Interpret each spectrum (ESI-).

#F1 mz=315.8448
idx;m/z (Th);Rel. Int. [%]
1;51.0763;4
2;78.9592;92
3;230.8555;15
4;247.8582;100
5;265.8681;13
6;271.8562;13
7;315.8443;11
Likely inorganic or metal-containing ion. (p = 0.80). RT = 0.2 min Collision energy 60.

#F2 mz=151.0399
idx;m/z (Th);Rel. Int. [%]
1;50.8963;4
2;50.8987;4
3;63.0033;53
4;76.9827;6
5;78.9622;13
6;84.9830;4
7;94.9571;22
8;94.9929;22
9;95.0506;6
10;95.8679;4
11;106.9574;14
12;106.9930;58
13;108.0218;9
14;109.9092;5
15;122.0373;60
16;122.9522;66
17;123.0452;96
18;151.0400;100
Ion formula C8H7O3-; adduct and structure open. RT = 0.4 min Collision energy 60.

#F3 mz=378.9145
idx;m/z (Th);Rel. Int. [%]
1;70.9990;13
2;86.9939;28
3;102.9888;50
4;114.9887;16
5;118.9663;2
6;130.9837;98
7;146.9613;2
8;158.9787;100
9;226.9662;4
Likely inorganic or metal-containing ion. (p = 0.80). RT = 0.5 min Collision energy 60.

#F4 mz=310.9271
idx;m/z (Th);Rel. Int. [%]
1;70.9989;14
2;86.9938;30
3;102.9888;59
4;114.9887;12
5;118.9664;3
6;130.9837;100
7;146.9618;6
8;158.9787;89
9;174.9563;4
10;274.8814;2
Likely inorganic or metal-containing ion. (p = 0.80). RT = 0.5 min Collision energy 60.

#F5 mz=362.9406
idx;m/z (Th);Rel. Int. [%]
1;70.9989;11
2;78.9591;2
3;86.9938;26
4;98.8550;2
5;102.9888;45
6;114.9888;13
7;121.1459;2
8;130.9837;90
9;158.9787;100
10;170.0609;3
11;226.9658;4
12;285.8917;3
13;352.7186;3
Likely inorganic or metal-containing ion. (p = 0.80). RT = 0.5 min Collision energy 60.

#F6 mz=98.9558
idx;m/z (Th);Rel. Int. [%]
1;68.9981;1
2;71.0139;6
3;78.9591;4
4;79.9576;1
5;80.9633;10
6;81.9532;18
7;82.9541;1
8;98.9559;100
Likely inorganic or metal-containing ion. (p = 0.80). RT = 0.6 min Collision energy 60.

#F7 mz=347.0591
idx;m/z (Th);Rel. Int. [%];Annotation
1;57.0344;3;
2;59.0138;4;
3;67.0189;2;
4;71.0139;37;C3H3O2-
5;72.9932;13;C2HO3-
6;78.9589;2;
7;85.0296;18;C4H5O2-
8;87.0088;14;C3H3O3-
9;89.0245;4;C3H5O3-
10;93.0347;6;C6H5O-
11;96.9602;3;
12;101.0051;3;
13;111.0088;23;C5H3O3-
14;115.0037;66;C4H3O4-
15;127.0399;3;
16;133.0143;100;C4H5O5-
17;191.0203;9;C6H7O7-
18;191.0564;36;C7H11O6-
C11H16NaO11-; most likely C11H18O11 as [M+Na-2H]-. No structure assigned. This ion alone may not settle the call. (p = 0.88). RT = 0.6 min Collision energy 60.

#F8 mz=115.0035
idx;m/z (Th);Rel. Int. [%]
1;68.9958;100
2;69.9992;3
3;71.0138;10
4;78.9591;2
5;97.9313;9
Ion formula probably C4H3O4-. RT = 0.7 min Collision energy 60.

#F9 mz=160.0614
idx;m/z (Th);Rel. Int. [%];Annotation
1;61.9880;15;
2;74.0247;76;C2H4NO2-
3;84.0456;21;C4H6NO-
4;88.0406;100;C3H6NO2-
5;98.0249;34;C4H4NO2-
6;99.8518;20;
7;104.8970;18;
8;110.0665;16;
9;116.0355;22;C4H6NO3-
10;116.9288;24;
11;142.8914;40;
12;160.0614;23;precursor
Ion formula C6H10NO4-; adduct and structure open. This scan alone may not settle the call. (p = 0.98). RT = 1.0 min Collision energy 60.

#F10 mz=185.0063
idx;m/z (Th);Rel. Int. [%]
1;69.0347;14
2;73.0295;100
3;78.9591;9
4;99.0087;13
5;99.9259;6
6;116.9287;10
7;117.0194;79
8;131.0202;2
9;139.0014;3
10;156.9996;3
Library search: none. No confident formula. By mass alone: 117.0194 C4H5O4-, 99.0087 C4H3O3-, 73.0295 C3H5O2-. RT = 1.0 min Collision energy 60.

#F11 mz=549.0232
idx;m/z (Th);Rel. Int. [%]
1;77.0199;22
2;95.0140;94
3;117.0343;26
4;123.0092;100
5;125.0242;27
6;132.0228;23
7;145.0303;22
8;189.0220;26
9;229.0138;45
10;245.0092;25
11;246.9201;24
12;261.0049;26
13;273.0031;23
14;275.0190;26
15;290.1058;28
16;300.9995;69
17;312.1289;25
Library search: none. No confident formula. By mass alone: 125.0242 C6H5O3-, 117.0343 C8H5O-, 95.0140 C5H3O2-. RT = 1.2 min Collision energy 60.

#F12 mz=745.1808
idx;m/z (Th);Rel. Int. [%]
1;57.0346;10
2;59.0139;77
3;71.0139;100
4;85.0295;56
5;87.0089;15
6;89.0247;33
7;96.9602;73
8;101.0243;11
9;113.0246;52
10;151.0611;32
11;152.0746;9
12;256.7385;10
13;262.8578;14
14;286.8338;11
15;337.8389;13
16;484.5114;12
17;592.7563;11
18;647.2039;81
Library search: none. No confident formula. Mass differences fit H3PO4 to 647.2039. By mass alone: 151.0611 C5H11O5-, 113.0246 C5H5O3-, 101.0243 C4H5O3-, 89.0247 C3H5O3-, 87.0089 C3H3O3-, 85.0295 C4H5O2-, 71.0139 C3H3O2-, 59.0139 C2H3O2-, 57.0346 C3H5O-. Possible markers: 113.0246 (hexuronic acid or hexose fragment), 89.0247 (lactate). RT = 1.4 min Collision energy 60.

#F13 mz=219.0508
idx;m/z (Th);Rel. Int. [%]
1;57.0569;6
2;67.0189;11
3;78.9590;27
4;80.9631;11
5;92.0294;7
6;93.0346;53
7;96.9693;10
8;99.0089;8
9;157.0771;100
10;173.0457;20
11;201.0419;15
Ion formula C8H11O7-; adduct and structure open. Some main peaks are unassigned, so the spectrum may be mixed. RT = 1.5 min Collision energy 60.

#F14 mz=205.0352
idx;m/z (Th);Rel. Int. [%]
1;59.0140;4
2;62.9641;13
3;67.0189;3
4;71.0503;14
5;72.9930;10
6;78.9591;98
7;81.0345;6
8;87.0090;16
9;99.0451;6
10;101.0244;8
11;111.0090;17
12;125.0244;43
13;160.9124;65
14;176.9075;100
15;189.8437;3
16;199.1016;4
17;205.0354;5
Ion formula C7H9O7-; adduct and structure open. Some main peaks are unassigned, so the spectrum may be mixed. RT = 1.5 min Collision energy 60.

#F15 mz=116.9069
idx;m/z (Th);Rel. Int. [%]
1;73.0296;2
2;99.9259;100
Ion formula CCl3-; adduct and structure open. The spectrum may be mixed. RT = 1.9 min Collision energy 60.

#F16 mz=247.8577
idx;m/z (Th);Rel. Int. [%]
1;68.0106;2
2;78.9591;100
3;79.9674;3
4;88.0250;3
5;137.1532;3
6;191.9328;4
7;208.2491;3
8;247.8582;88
Likely inorganic or metal-containing ion. (p = 0.65). RT = 2.2 min Collision energy 60.

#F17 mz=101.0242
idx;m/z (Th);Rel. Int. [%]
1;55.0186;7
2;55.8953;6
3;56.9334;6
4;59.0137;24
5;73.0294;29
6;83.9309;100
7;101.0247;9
Ion formula C4H5O3-; adduct and structure open. The spectrum may be mixed. RT = 2.5 min Collision energy 60.

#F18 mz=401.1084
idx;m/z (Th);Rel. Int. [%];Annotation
1;78.9591;17;
2;87.0088;78;C3H3O3-
3;95.9875;16;
4;121.0294;17;C7H5O2-
5;149.0243;26;C8H5O3-
6;151.0038;16;
7;179.0357;42;C9H7O4-
8;179.0711;37;C10H11O3-
9;243.9553;18;
10;265.0709;100;C13H13O6-
Ion formula probably C17H21O11-. (p = 0.81). RT = 2.5 min Collision energy 60.
Structure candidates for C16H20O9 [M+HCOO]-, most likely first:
  COc1cc(C2CC(=O)OC23OCC(O)C(O)C3O)cc(OC)c1O (in silico), p=0.09
  COc1cc(C=CC(=O)C(=O)C(O)C(O)C(O)CO)cc(OC)c1O (in silico), p=0.06
  other, p=0.85

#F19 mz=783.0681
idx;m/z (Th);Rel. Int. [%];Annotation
1;117.0349;6;C8H5O-
2;145.0297;10;C9H5O2-
3;147.0452;5;C9H7O2-
4;161.0246;5;C9H5O3-
5;163.0400;6;C9H7O3-
6;173.0245;8;
7;185.0246;4;
8;189.0196;4;
9;200.0120;3;
10;201.0199;9;
11;203.0350;4;
12;229.0138;13;
13;249.0401;4;
14;257.0098;9;
15;275.0202;36;C13H7O7-
16;283.9967;8;
17;299.9914;5;
18;300.9991;100;
Tentatively O=C1OC2C(O)OC3COC(=O)c4cc(O)c(O)c(O)c4-c4c(cc(O)c(O)c4O)C(=O)OC3C2OC(=O)c2cc(O)c(O)c(O)c2-c2cc1c(O)c(O)c2O or a related isomer (C34H24O22, [M-H]-). (p = 0.52). RT = 2.6 min Collision energy 60.
Structure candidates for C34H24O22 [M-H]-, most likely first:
  Pedunculagin, O=C1OCC2OC(O)C3OC(=O)c4cc(O)c(O)c(O)c4-c4c(cc(O)c(O)c4O)C(=O)OC3C2OC(=O)c2cc(O)c(O)c(O)c2-c2c1cc(O)c(O)c2O, p=0.35
  O=C1OCC2OC(O)C3OC(=O)c4cc(O)c(O)c(O)c4-c4c(cc(O)c(O)c4O)C(=O)OC2C3OC(=O)c2cc(O)c(O)c(O)c2-c2c1cc(O)c(O)c2O, p=0.05
  O=C1OC2C(O)OC3COC(=O)c4cc(O)c(O)c(O)c4-c4c(cc(O)c(O)c4O)C(=O)OC3C2OC(=O)c2cc(O)c(O)c(O)c2-c2cc1c(O)c(O)c2O, p=0.04
  O=C1OCC2OC3OC(=O)c4cc(O)c(O)c(O)c4-c4c(cc(O)c(O)c4O)C(=O)OC(C3O)C2OC(=O)c2cc(O)c(O)c(O)c2-c2c1cc(O)c(O)c2O, p=0.03
  other, p=0.53

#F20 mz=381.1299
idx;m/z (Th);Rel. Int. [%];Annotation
1;125.0241;29;C6H5O3-
2;132.0455;28;C8H6NO-
3;144.0463;40;C9H6NO-
4;155.0623;18;C10H7N2-
5;167.0622;59;C11H7N2-
6;171.0922;31;C11H11N2-
7;181.0779;86;C12H9N2-
8;199.0878;66;C12H11N2O-
9;243.0773;48;C13H11N2O3-
10;261.0882;100;C13H13N2O4-
C17H21N2O8-; most likely C17H22N2O8 as [M-H]-. No structure assigned. (p = 0.89). RT = 2.8 min Collision energy 60.

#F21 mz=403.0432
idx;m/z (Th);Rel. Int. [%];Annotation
1;57.0345;4;
2;78.9591;100;O3P-
3;83.0138;2;
4;93.0346;2;
5;96.9603;9;
6;96.9696;50;H2O4P-
7;109.0295;6;C6H5O2-
8;111.0452;4;C6H7O2-
9;125.0244;26;C6H5O3-
10;137.0244;8;C7H5O3-
11;139.0402;6;C7H7O3-
12;164.0119;3;
13;165.0192;8;C8H5O4-
14;167.0353;4;
15;179.0350;6;C9H7O4-
16;219.0667;4;
17;221.0462;3;
18;305.0668;18;C15H13O7-
C15H16O11P-; most likely C15H17O11P as [M-H]-. No structure assigned. (p = 0.86). RT = 2.9 min Collision energy 60.

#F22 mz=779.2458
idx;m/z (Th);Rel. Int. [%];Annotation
1;59.0139;100;C2H3O2-
2;71.0139;96;C3H3O2-
3;78.9590;20;
4;83.0139;21;C4H3O2-
5;85.0295;34;C4H5O2-
6;86.0011;13;
7;87.0087;44;C3H3O3-
8;89.0244;33;C3H5O3-
9;95.0139;12;C5H3O2-
10;101.0245;15;C4H5O3-
11;113.0242;58;C5H5O3-
12;131.0356;20;C5H7O4-
13;151.0613;94;C5H11O5-
14;244.0311;10;
15;283.1028;39;C10H19O9-
16;339.7315;13;
17;719.2244;30;C27H43O22-
18;779.2441;27;precursor
Ion formula probably C29H47O24-. (p = 0.65). RT = 3.0 min Collision energy 60.

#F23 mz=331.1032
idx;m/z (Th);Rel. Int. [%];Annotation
1;69.8805;5;
2;78.9591;8;
3;82.0060;28;C4H2O2-•
4;109.0294;7;C6H5O2-
5;110.0012;37;
6;125.0243;15;C6H5O3-
7;137.0251;9;C7H5O3-
8;137.9960;20;
9;153.0194;100;C7H5O4-
10;165.0191;16;C8H5O4-
11;165.0907;5;
12;167.0366;6;
13;168.0430;42;C8H8O4-•
14;180.0429;10;
15;184.0470;7;
16;195.0670;8;C10H11O4-
17;233.9304;6;
Tentatively Koaburaside, COc1cc(OC2OC(CO)C(O)C(O)C2O)cc(OC)c1O or a related isomer (C14H20O9, [M-H]-). (p = 0.51). RT = 3.4 min Collision energy 60.
Structure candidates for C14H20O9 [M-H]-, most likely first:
  Koaburaside, COc1cc(OC2OC(CO)C(O)C(O)C2O)cc(OC)c1O, p=0.41
  Leonuriside A, COc1cc(O)cc(OC)c1OC1OC(CO)C(O)C(O)C1O, p=0.07
  other, p=0.52

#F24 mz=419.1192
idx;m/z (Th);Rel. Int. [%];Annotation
1;50.0567;11;
2;55.9781;10;
3;59.0136;15;C2H3O2-
4;70.0590;10;
5;85.0297;13;C4H5O2-
6;91.0476;11;
7;107.0139;21;
8;112.9043;12;
9;123.0089;17;
10;124.0162;22;C6H4O3-•
11;125.0247;45;C6H5O3-
12;169.0151;20;C7H5O5-
13;240.2275;13;
14;275.2099;15;
15;327.3229;14;
16;419.1188;100;precursor
C17H23O12-; most likely C17H24O12 as [M-H]-. No structure assigned. (p = 0.75). RT = 3.7 min Collision energy 60.

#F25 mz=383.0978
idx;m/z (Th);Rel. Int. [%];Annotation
1;83.8954;31;
2;99.0090;45;C4H3O3-
3;112.9878;100;C4HO4-
4;133.0296;51;C8H5O2-
5;135.0452;84;C8H7O2-
6;145.0303;46;C9H5O2-
7;161.8150;44;
8;163.0397;59;C9H7O3-
9;277.0703;51;
C17H19O10-; most likely C17H20O10 as [M-H]-. No structure assigned. This scan alone may not settle the call. (p = 0.77). RT = 3.7 min Collision energy 60.
Structure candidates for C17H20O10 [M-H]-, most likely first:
  COc1cc(C=CC(=O)C(=O)C(O)C(O)C(O)C(=O)CO)cc(OC)c1O (in silico), p=0.08
  6-O-sinapoyl-glucono-1,5-lactone, COc1cc(C=CC(=O)OCC2OC(=O)C(O)C(O)C2O)cc(OC)c1O, p=0.04
  other, p=0.88

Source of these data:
Mass spectrometer: Thermo Q Exactive Orbitrap
Sample metadata: method: negative mode; run type: pooled QC; material: Plant; chromatography: Reversed phase; ACQUITY UPLC BEH C18 (100 x 2.1mm,1.7um)
Dataset: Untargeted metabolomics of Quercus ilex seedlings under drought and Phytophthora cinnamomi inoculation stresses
